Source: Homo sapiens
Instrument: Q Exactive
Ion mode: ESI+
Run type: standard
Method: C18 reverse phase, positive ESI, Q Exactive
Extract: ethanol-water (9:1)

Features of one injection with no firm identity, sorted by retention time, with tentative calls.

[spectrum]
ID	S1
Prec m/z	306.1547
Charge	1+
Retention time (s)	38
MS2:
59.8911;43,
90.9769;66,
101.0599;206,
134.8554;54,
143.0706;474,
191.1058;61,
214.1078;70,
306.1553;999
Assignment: Formula candidates: C13H24NO7+ (score 0.71, explains 70%). Assuming C13H24NO7+: main product ions: 214.1078 C10H16NO4+, 191.1058 C12H15O2+, 143.0706 C7H11O3+, 101.0599 C5H9O2+. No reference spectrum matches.

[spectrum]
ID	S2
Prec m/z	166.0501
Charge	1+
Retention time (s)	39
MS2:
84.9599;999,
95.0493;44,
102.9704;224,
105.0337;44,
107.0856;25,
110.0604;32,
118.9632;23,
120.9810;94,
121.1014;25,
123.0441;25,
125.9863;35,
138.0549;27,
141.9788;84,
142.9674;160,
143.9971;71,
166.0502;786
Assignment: Probably not a sample metabolite as such: calcium adduct ion, CaC2H12N3O3+.

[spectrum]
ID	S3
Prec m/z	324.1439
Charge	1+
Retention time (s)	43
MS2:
59.0496;42 <C3H7O+>,
59.0747;29,
115.0752;41 <C6H11O2+>,
130.8401;37,
164.1075;500 <C10H14NO+>,
180.9150;35,
216.1024;185 <C13H14NO2+>,
234.1129;999 <C13H16NO3+ loss of C3H6O3>,
235.1161;62,
243.0397;45,
262.1445;419 <C15H20NO3+ loss of CH2O3>,
263.1483;63,
280.1537;89 <C15H22NO4+ loss of CO2>,
281.1564;55,
324.1456;263 <precursor>
Assignment: Tentative composition C16H22NO6+.
